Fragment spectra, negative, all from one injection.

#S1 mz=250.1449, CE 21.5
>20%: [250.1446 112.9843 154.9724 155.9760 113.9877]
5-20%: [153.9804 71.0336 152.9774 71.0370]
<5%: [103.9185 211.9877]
Reads as inorganic or metal-containing ion. The spectrum may be mixed. Observed at 33.2 min.

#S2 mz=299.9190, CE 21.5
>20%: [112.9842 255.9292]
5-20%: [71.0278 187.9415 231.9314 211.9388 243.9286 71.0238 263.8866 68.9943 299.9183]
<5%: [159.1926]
Reads as inorganic or metal-containing ion. Observed at 33.3 min.

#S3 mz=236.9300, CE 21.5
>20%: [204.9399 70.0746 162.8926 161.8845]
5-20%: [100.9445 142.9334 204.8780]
Reads as inorganic or metal-containing ion. Observed at 33.3 min.

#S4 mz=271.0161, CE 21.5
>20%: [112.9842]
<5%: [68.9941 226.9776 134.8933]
Reads as inorganic or metal-containing ion. Observed at 33.3 min.

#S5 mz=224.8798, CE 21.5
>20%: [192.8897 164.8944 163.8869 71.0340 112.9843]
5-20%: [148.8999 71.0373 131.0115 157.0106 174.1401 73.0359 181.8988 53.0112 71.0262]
Reads as inorganic or metal-containing ion. Observed at 33.3 min.

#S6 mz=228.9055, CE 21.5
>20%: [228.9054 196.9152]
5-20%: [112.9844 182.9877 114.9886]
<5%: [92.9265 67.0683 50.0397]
Reads as inorganic or metal-containing ion. Observed at 33.3 min.

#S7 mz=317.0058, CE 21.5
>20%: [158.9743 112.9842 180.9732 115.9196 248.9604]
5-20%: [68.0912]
Reads as inorganic or metal-containing ion. Observed at 33.3 min.

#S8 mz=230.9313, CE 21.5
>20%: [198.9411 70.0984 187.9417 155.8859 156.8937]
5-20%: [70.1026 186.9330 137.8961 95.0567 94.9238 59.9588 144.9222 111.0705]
Reads as inorganic or metal-containing ion. Observed at 33.3 min.

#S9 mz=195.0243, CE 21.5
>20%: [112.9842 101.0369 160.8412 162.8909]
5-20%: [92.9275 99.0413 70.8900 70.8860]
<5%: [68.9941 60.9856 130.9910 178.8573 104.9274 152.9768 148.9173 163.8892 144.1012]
Reads as inorganic or metal-containing ion. The spectrum may be mixed. Observed at 33.3 min.

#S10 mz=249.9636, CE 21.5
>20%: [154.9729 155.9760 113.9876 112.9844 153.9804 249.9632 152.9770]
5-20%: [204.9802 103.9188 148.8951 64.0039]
Reads as inorganic or metal-containing ion. Observed at 33.3 min.

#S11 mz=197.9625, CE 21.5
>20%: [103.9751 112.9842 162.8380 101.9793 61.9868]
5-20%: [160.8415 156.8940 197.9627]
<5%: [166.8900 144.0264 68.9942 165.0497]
Reads as inorganic or metal-containing ion. Observed at 33.3 min.

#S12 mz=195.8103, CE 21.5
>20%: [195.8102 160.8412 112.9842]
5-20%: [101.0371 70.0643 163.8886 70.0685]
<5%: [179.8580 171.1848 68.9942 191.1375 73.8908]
Reads as inorganic or metal-containing ion. Observed at 33.3 min.

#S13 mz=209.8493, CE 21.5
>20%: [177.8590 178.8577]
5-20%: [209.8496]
Reads as inorganic or metal-containing ion. A better scan would help confirm this. Observed at 33.3 min.

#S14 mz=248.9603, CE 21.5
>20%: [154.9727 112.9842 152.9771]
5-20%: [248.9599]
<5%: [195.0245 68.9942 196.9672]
Reads as inorganic or metal-containing ion. Observed at 33.3 min.

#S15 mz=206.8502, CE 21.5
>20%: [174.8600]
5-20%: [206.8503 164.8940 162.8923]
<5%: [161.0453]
Reads as inorganic or metal-containing ion. Observed at 33.3 min.

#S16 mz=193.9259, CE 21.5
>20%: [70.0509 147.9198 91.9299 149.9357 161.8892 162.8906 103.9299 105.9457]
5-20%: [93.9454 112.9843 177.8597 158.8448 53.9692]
Reads as inorganic or metal-containing ion. The spectrum may be mixed. Observed at 33.3 min.

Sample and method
Species: Solanum lycopersicum
Mass spectrometer: Thermo Q Exactive Plus Orbitrap
Study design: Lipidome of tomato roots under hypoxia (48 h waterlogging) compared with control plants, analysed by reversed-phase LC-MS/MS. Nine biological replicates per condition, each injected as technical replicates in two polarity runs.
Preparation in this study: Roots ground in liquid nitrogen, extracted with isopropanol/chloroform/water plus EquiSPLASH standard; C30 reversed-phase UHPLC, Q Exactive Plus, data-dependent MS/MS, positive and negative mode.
Method: C30 reversed phase, negative mode
Material: roots
Strain: Moneymaker
Treatment: control (no waterlogging)
Extract: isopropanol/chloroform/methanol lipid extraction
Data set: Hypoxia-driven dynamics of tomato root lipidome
